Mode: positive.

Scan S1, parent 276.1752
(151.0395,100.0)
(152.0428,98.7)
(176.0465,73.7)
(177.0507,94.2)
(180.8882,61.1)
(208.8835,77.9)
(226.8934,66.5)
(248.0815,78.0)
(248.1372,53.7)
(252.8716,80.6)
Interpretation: Tentative composition C20H22N+. A better scan would help confirm this. Retention 4.0 min.

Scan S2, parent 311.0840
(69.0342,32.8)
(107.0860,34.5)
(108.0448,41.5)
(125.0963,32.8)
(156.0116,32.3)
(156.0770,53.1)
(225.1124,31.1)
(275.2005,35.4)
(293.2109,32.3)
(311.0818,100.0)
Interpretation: [M+H]+ of C12H14N4O4S; probably Sulfadimethoxine, COc1cc(NS(=O)(=O)c2ccc(N)cc2)nc(OC)n1 or a near isomer. A better scan would help confirm this. Retention 4.0 min.
Chance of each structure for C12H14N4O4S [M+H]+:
- Sulfadimethoxine, COc1cc(NS(=O)(=O)c2ccc(N)cc2)nc(OC)n1, p=31%
- Sulfadoxine, COc1ncnc(NS(=O)(=O)c2ccc(N)cc2)c1OC, p=6%
- sulphamoprine, COc1cc(OC)nc(NS(=O)(=O)c2ccc(N)cc2)n1, p=5%
- other, p=58%
Peaks:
- 69.0342: C4H5O+
- 107.0860: C8H11+
- 108.0448: C6H6NO+
- 125.0963: C8H13O+
- 156.0116: C6H6NO2S+
- 156.0770: C6H10N3O2+
- 225.1124: C10H15N3O3+•
- 311.0818: C12H15N4O4S+ (precursor)

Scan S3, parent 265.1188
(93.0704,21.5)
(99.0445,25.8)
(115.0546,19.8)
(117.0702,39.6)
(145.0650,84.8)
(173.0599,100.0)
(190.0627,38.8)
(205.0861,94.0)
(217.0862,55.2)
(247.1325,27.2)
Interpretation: Tentative composition C13H17N2O4+. Retention 4.0 min.
Peaks:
- 93.0704: C7H9+
- 99.0445: C5H7O2+
- 115.0546: C9H7+
- 117.0702: C9H9+
- 145.0650: C10H9O+
- 173.0599: C11H9O2+ loss of C2H8N2O2
- 190.0627: C11H10O3+•
- 205.0861: C12H13O3+ loss of CH4N2O

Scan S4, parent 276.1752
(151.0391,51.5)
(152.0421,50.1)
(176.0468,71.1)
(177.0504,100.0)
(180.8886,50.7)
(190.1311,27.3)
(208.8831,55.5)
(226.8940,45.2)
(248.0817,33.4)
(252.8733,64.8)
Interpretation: Tentative composition C20H22N+. A better scan would help confirm this. Much of the strong signal is not assigned to this ion. Retention 4.1 min.

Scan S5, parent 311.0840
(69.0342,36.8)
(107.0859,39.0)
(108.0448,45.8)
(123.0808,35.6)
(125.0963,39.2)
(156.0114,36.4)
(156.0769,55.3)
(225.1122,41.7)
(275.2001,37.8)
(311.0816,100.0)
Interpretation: [M+H]+ of C12H14N4O4S; probably Sulfadimethoxine, COc1cc(NS(=O)(=O)c2ccc(N)cc2)nc(OC)n1 or a near isomer. A better scan would help confirm this. Retention 4.1 min.
Chance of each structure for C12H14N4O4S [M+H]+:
- Sulfadimethoxine, COc1cc(NS(=O)(=O)c2ccc(N)cc2)nc(OC)n1, p=31%
- Sulfadoxine, COc1ncnc(NS(=O)(=O)c2ccc(N)cc2)c1OC, p=6%
- sulphamoprine, COc1cc(OC)nc(NS(=O)(=O)c2ccc(N)cc2)n1, p=5%
- other, p=58%
Peaks:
- 69.0342: C4H5O+
- 107.0859: C8H11+
- 108.0448: C6H6NO+
- 123.0808: C8H11O+
- 125.0963: C8H13O+
- 156.0114: C6H6NO2S+
- 156.0769: C6H10N3O2+
- 225.1122: C10H15N3O3+•
- 311.0816: C12H15N4O4S+ (precursor)

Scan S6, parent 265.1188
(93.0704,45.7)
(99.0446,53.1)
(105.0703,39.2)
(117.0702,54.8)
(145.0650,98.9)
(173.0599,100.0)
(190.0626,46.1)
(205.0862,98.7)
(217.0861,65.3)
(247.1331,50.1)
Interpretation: Tentative composition C13H17N2O4+. Retention 4.1 min.
Peaks:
- 93.0704: C7H9+
- 99.0446: C5H7O2+
- 105.0703: C8H9+
- 117.0702: C9H9+
- 145.0650: C10H9O+
- 173.0599: C11H9O2+ loss of C2H8N2O2
- 190.0626: C11H10O3+•
- 205.0862: C12H13O3+ loss of CH4N2O

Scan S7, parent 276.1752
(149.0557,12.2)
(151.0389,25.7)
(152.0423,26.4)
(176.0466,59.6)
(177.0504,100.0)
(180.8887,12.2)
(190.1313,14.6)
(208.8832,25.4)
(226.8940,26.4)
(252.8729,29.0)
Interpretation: Tentative composition C20H22N+. A better scan would help confirm this. Much of the strong signal is not assigned to this ion. Retention 4.1 min.

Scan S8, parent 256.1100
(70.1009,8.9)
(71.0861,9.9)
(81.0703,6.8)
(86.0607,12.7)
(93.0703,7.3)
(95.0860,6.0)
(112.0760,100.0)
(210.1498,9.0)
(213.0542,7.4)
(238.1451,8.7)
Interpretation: Tentative composition C13H19ClNO2+. The call may need more than this one scan. Retention 4.1 min.
Chance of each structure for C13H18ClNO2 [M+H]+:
- Radafaxine, CC1NC(C)(C)COC1(O)c1cccc(Cl)c1, p=12%
- hydroxybupropion, CC(NC(C)(C)CO)C(=O)c1cccc(Cl)c1, p=3%
- other, p=85%
Peaks:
- 71.0861: C5H11+
- 81.0703: C6H9+
- 86.0607: C4H8NO+
- 93.0703: C7H9+
- 95.0860: C7H11+
- 112.0760: C6H10NO+

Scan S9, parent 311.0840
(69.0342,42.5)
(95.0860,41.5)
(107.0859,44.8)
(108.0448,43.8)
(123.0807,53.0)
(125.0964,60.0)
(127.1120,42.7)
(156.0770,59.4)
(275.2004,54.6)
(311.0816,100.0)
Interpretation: [M+H]+ of C12H14N4O4S; probably Sulfadimethoxine, COc1cc(NS(=O)(=O)c2ccc(N)cc2)nc(OC)n1 or a near isomer. A better scan would help confirm this. Retention 4.1 min.
Chance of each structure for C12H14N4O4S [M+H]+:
- Sulfadimethoxine, COc1cc(NS(=O)(=O)c2ccc(N)cc2)nc(OC)n1, p=35%
- Sulfadoxine, COc1ncnc(NS(=O)(=O)c2ccc(N)cc2)c1OC, p=7%
- sulphamoprine, COc1cc(OC)nc(NS(=O)(=O)c2ccc(N)cc2)n1, p=5%
- other, p=53%
Peaks:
- 69.0342: C4H5O+
- 95.0860: C7H11+
- 107.0859: C8H11+
- 108.0448: C6H6NO+
- 123.0807: C8H11O+
- 125.0964: C8H13O+
- 156.0770: C6H10N3O2+
- 311.0816: C12H15N4O4S+ (precursor)

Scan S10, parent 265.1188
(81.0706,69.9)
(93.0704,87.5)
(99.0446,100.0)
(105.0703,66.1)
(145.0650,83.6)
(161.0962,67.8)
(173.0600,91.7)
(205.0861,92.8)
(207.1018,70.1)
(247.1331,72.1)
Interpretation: Tentative composition C13H17N2O4+. Retention 4.1 min.
Peaks:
- 81.0706: C6H9+
- 93.0704: C7H9+
- 99.0446: C5H7O2+
- 105.0703: C8H9+
- 145.0650: C10H9O+
- 161.0962: C11H13O+
- 173.0600: C11H9O2+ loss of C2H8N2O2
- 205.0861: C12H13O3+ loss of CH4N2O
- 207.1018: C12H15O3+ loss of CH2N2O

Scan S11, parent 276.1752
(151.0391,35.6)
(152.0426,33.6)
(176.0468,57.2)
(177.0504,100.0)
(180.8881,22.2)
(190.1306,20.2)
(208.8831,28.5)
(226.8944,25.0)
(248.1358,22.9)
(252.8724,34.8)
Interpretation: Tentative composition C20H22N+. A better scan would help confirm this. Much of the strong signal is not assigned to this ion. Retention 4.1 min.

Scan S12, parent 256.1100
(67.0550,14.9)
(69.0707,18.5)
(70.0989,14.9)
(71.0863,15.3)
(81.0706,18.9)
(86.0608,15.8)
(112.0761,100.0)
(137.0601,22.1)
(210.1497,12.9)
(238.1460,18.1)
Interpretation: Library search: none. Formula candidates: C13H19ClNO2+ (77% of fragment height). Fragments with one fitting formula: 86.0608 C4H8NO+, 81.0706 C6H9+, 71.0863 C5H11+, 69.0707 C5H9+, 67.0550 C5H7+. Retention 4.1 min.

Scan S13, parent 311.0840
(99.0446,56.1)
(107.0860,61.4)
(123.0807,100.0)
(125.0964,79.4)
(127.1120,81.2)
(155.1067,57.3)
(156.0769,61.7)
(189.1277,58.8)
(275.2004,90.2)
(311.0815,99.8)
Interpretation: [M+H]+ of C12H14N4O4S; probably Sulfadimethoxine, COc1cc(NS(=O)(=O)c2ccc(N)cc2)nc(OC)n1 or a near isomer. A better scan would help confirm this. Retention 4.1 min.
Chance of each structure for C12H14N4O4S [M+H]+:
- Sulfadimethoxine, COc1cc(NS(=O)(=O)c2ccc(N)cc2)nc(OC)n1, p=31%
- Sulfadoxine, COc1ncnc(NS(=O)(=O)c2ccc(N)cc2)c1OC, p=6%
- sulphamoprine, COc1cc(OC)nc(NS(=O)(=O)c2ccc(N)cc2)n1, p=5%
- other, p=58%
Peaks:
- 99.0446: C5H7O2+
- 107.0860: C8H11+
- 123.0807: C8H11O+
- 125.0964: C8H13O+
- 155.1067: C9H15O2+
- 156.0769: C6H10N3O2+
- 189.1277: C11H15N3+•
- 311.0815: C12H15N4O4S+ (precursor)

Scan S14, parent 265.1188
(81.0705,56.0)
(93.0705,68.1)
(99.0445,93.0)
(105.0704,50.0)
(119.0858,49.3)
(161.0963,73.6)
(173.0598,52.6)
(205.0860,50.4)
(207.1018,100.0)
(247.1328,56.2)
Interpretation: [M+H]+ of C13H16N2O4, probably Phenylacetylglutamine, NC(=O)CCC(NC(=O)Cc1ccccc1)C(=O)O. A better scan would help confirm this. Retention 4.1 min.
Chance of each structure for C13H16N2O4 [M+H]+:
- Phenylacetylglutamine, NC(=O)CCC(NC(=O)Cc1ccccc1)C(=O)O, p=75%
- (2-phenylacetyl) (2S)-2,5-diamino-5-oxopentanoate, NC(=O)CCC(N)C(=O)OC(=O)Cc1ccccc1, p=4%
- other, p=21%
Peaks:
- 81.0705: C6H9+
- 93.0705: C7H9+ (*Cc1ccccc1)
- 99.0445: C5H7O2+
- 105.0704: C8H9+
- 119.0858: C9H11+
- 161.0963: C11H13O+
- 173.0598: C11H9O2+ loss of C2H8N2O2
- 205.0860: C12H13O3+ loss of CH4N2O
- 207.1018: C12H15O3+ loss of CH2N2O

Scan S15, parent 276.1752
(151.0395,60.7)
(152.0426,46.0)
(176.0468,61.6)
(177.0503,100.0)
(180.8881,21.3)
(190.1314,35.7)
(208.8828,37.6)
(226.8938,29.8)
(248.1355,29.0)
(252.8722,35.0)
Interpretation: Tentative composition C20H22N+. A better scan would help confirm this. Much of the strong signal is not assigned to this ion. Retention 4.1 min.

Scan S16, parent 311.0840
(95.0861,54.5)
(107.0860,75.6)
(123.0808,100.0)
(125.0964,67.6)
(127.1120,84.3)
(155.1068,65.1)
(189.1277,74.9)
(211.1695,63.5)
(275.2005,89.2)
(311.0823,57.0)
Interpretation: [M+H]+ of C12H14N4O4S; probably Sulfadimethoxine, COc1cc(NS(=O)(=O)c2ccc(N)cc2)nc(OC)n1 or a near isomer. A better scan would help confirm this. Retention 4.1 min.
Chance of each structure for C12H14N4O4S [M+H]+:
- Sulfadimethoxine, COc1cc(NS(=O)(=O)c2ccc(N)cc2)nc(OC)n1, p=31%
- Sulfadoxine, COc1ncnc(NS(=O)(=O)c2ccc(N)cc2)c1OC, p=6%
- sulphamoprine, COc1cc(OC)nc(NS(=O)(=O)c2ccc(N)cc2)n1, p=5%
- other, p=58%
Peaks:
- 95.0861: C7H11+
- 107.0860: C8H11+
- 123.0808: C8H11O+
- 125.0964: C8H13O+
- 155.1068: C9H15O2+
- 189.1277: C11H15N3+•
- 311.0823: C12H15N4O4S+ (precursor)

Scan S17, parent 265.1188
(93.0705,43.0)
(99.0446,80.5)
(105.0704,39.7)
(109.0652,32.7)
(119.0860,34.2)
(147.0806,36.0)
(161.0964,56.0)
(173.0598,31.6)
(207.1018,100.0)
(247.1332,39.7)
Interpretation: [M+H]+ of C13H16N2O4, probably Phenylacetylglutamine, NC(=O)CCC(NC(=O)Cc1ccccc1)C(=O)O. Class: Carboxylic acids and derivatives. A better scan would help confirm this. Retention 4.1 min.
Chance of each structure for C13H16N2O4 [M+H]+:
- Phenylacetylglutamine, NC(=O)CCC(NC(=O)Cc1ccccc1)C(=O)O, p=75%
- (2-phenylacetyl) (2S)-2,5-diamino-5-oxopentanoate, NC(=O)CCC(N)C(=O)OC(=O)Cc1ccccc1, p=4%
- other, p=21%
Peaks:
- 93.0705: C7H9+ (*Cc1ccccc1)
- 99.0446: C5H7O2+
- 105.0704: C8H9+
- 109.0652: C7H9O+
- 119.0860: C9H11+
- 147.0806: C10H11O+
- 161.0964: C11H13O+
- 173.0598: C11H9O2+ loss of C2H8N2O2
- 207.1018: C12H15O3+ loss of CH2N2O

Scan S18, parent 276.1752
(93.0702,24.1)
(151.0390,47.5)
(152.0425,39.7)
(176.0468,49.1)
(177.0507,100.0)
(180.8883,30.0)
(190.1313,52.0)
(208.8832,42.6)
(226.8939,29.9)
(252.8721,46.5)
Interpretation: Tentative composition C20H22N+. A better scan would help confirm this. Retention 4.1 min.

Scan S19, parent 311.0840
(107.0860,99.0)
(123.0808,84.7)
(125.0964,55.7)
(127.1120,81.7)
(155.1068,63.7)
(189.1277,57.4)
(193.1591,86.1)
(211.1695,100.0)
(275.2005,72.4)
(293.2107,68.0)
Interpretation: Tentative composition C12H15N4O4S+. A better scan would help confirm this. Retention 4.1 min.
Peaks:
- 107.0860: C8H11+
- 123.0808: C8H11O+
- 125.0964: C8H13O+
- 155.1068: C9H15O2+

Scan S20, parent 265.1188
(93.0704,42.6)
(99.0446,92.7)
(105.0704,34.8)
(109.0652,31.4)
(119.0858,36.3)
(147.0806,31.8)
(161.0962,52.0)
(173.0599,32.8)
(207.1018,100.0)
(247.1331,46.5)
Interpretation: [M+H]+ of C13H16N2O4, probably Phenylacetylglutamine, NC(=O)CCC(NC(=O)Cc1ccccc1)C(=O)O. A better scan would help confirm this. Retention 4.1 min.
Chance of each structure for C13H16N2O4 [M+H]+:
- Phenylacetylglutamine, NC(=O)CCC(NC(=O)Cc1ccccc1)C(=O)O, p=75%
- (2-phenylacetyl) (2S)-2,5-diamino-5-oxopentanoate, NC(=O)CCC(N)C(=O)OC(=O)Cc1ccccc1, p=4%
- other, p=21%
Peaks:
- 93.0704: C7H9+ (*Cc1ccccc1)
- 99.0446: C5H7O2+
- 105.0704: C8H9+
- 109.0652: C7H9O+
- 119.0858: C9H11+
- 147.0806: C10H11O+
- 161.0962: C11H13O+
- 173.0599: C11H9O2+ loss of C2H8N2O2
- 207.1018: C12H15O3+ loss of CH2N2O

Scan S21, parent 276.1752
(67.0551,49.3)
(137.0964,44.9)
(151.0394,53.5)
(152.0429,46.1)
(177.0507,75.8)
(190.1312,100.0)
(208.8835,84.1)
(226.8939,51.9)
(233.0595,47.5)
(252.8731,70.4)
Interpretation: Tentative composition C20H22N+. A better scan would help confirm this. Retention 4.1 min.

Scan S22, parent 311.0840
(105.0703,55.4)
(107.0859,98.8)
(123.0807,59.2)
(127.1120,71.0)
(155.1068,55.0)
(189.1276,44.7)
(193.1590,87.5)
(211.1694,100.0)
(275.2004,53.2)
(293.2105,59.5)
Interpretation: Tentative composition C12H15N4O4S+. A better scan would help confirm this. Retention 4.1 min.
Peaks:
- 105.0703: C8H9+
- 107.0859: C8H11+
- 123.0807: C8H11O+
- 155.1068: C9H15O2+
- 189.1276: C11H15N3+•

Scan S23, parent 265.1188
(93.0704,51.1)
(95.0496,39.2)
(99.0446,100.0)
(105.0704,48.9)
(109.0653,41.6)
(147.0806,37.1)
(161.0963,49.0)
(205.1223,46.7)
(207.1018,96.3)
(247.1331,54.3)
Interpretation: [M+H]+ of C13H16N2O4, probably Phenylacetylglutamine, NC(=O)CCC(NC(=O)Cc1ccccc1)C(=O)O. Class: Carboxylic acids and derivatives. A better scan would help confirm this. Retention 4.1 min.
Chance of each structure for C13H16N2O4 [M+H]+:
- Phenylacetylglutamine, NC(=O)CCC(NC(=O)Cc1ccccc1)C(=O)O, p=74%
- NC(=O)CCC(NC(=O)C=CC1C=CC=C1)C(=O)O (in silico), p=3%
- other, p=23%
Peaks:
- 93.0704: C7H9+ (*Cc1ccccc1)
- 95.0496: C6H7O+
- 99.0446: C5H7O2+
- 105.0704: C8H9+
- 109.0653: C7H9O+
- 147.0806: C10H11O+
- 161.0963: C11H13O+
- 207.1018: C12H15O3+ loss of CH2N2O

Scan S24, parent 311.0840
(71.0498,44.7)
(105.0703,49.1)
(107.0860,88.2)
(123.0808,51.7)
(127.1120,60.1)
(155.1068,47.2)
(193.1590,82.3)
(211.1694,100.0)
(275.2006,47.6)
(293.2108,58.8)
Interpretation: Tentative composition C12H15N4O4S+. A better scan would help confirm this. Retention 4.1 min.
Peaks:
- 71.0498: C4H7O+
- 105.0703: C8H9+
- 107.0860: C8H11+
- 123.0808: C8H11O+
- 155.1068: C9H15O2+

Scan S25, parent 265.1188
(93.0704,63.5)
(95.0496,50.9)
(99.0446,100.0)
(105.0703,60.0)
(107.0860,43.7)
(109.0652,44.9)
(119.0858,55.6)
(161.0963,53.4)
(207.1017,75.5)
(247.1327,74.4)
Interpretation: [M+H]+ of C13H16N2O4, probably Phenylacetylglutamine, NC(=O)CCC(NC(=O)Cc1ccccc1)C(=O)O. A better scan would help confirm this. Retention 4.1 min.
Chance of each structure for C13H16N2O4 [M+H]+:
- Phenylacetylglutamine, NC(=O)CCC(NC(=O)Cc1ccccc1)C(=O)O, p=74%
- NC(=O)CCC(NC(=O)C=CC1C=CC=C1)C(=O)O (in silico), p=3%
- other, p=23%
Peaks:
- 93.0704: C7H9+ (*Cc1ccccc1)
- 95.0496: C6H7O+
- 99.0446: C5H7O2+
- 105.0703: C8H9+
- 107.0860: C8H11+
- 109.0652: C7H9O+
- 119.0858: C9H11+
- 161.0963: C11H13O+
- 207.1017: C12H15O3+ loss of CH2N2O

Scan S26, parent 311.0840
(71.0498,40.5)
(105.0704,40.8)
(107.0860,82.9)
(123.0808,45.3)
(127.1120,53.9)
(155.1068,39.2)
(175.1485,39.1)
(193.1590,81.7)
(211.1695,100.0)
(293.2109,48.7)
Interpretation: The ion is C12H15N4O4S+. A better scan would help confirm this. Retention 4.1 min.
Peaks:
- 71.0498: C4H7O+
- 105.0704: C8H9+
- 107.0860: C8H11+
- 123.0808: C8H11O+
- 155.1068: C9H15O2+

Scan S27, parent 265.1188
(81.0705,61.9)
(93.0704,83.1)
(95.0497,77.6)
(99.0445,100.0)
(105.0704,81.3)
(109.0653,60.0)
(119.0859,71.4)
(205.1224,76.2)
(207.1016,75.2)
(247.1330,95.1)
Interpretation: [M+H]+ of C13H16N2O4, probably Phenylacetylglutamine, NC(=O)CCC(NC(=O)Cc1ccccc1)C(=O)O. A better scan would help confirm this. Retention 4.1 min.
Chance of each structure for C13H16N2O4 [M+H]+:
- Phenylacetylglutamine, NC(=O)CCC(NC(=O)Cc1ccccc1)C(=O)O, p=74%
- NC(=O)CCC(NC(=O)C=CC1C=CC=C1)C(=O)O (in silico), p=3%
- other, p=23%
Peaks:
- 81.0705: C6H9+
- 93.0704: C7H9+ (*Cc1ccccc1)
- 95.0497: C6H7O+
- 99.0445: C5H7O2+
- 105.0704: C8H9+
- 109.0653: C7H9O+
- 119.0859: C9H11+
- 207.1016: C12H15O3+ loss of CH2N2O

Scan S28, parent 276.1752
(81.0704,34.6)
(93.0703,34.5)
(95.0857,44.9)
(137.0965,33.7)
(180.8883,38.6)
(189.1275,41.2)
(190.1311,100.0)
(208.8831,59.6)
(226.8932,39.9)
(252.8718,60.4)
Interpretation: Tentative composition C20H22N+. A better scan would help confirm this. Retention 4.1 min.

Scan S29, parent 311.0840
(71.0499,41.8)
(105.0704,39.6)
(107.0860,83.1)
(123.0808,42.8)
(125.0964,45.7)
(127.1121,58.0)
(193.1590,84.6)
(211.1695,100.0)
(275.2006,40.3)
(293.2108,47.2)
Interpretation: The ion is C12H15N4O4S+. A better scan would help confirm this. Retention 4.1 min.
Peaks:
- 71.0499: C4H7O+
- 105.0704: C8H9+
- 107.0860: C8H11+
- 123.0808: C8H11O+
- 125.0964: C8H13O+

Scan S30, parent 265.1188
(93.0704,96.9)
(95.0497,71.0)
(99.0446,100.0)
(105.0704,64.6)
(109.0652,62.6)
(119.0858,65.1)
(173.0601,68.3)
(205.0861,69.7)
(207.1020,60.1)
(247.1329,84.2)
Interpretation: [M+H]+ of C13H16N2O4, probably Phenylacetylglutamine, NC(=O)CCC(NC(=O)Cc1ccccc1)C(=O)O. A better scan would help confirm this. Retention 4.1 min.
Chance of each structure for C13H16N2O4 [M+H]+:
- Phenylacetylglutamine, NC(=O)CCC(NC(=O)Cc1ccccc1)C(=O)O, p=74%
- (2-phenylacetyl) (2S)-2,5-diamino-5-oxopentanoate, NC(=O)CCC(N)C(=O)OC(=O)Cc1ccccc1, p=3%
- other, p=23%
Peaks:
- 93.0704: C7H9+ (*Cc1ccccc1)
- 95.0497: C6H7O+
- 99.0446: C5H7O2+
- 105.0704: C8H9+
- 109.0652: C7H9O+
- 119.0858: C9H11+
- 173.0601: C11H9O2+ loss of C2H8N2O2
- 205.0861: C12H13O3+ loss of CH4N2O
- 207.1020: C12H15O3+ loss of CH2N2O

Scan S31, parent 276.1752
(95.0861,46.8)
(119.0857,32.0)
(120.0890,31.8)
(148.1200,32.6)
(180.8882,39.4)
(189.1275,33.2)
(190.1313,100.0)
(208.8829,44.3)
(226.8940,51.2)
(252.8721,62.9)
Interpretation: Tentative composition C20H22N+. A better scan would help confirm this. Retention 4.1 min.

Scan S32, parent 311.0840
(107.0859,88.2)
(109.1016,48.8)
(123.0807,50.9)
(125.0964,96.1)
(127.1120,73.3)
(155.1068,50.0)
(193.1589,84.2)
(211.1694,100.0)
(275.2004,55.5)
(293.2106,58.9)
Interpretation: The ion is C12H15N4O4S+. A better scan would help confirm this. Retention 4.1 min.
Peaks:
- 107.0859: C8H11+
- 109.1016: C8H13+
- 123.0807: C8H11O+
- 125.0964: C8H13O+
- 155.1068: C9H15O2+

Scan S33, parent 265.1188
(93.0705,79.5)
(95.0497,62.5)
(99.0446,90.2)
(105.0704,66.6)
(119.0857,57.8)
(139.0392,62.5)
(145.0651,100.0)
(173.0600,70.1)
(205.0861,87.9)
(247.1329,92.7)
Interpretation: Tentative composition C13H17N2O4+. Retention 4.2 min.
Peaks:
- 93.0705: C7H9+
- 95.0497: C6H7O+
- 99.0446: C5H7O2+
- 105.0704: C8H9+
- 119.0857: C9H11+
- 139.0392: C7H7O3+
- 145.0651: C10H9O+
- 173.0600: C11H9O2+ loss of C2H8N2O2
- 205.0861: C12H13O3+ loss of CH4N2O

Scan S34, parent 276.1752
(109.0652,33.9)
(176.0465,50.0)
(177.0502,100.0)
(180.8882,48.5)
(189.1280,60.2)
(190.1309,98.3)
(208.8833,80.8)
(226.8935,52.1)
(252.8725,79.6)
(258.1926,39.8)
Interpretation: Tentative composition C20H22N+. A better scan would help confirm this. Much of the strong signal is not assigned to this ion. Retention 4.2 min.

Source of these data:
Source given for the study: chemicals
Instrument: Q Exactive Plus
Run details: material: phenylacetyl L-glutamine; setting: Bench surface; time: 10080 min; dose: 100 uM
Title: Swabbing Project Massive Documents data
Keywords: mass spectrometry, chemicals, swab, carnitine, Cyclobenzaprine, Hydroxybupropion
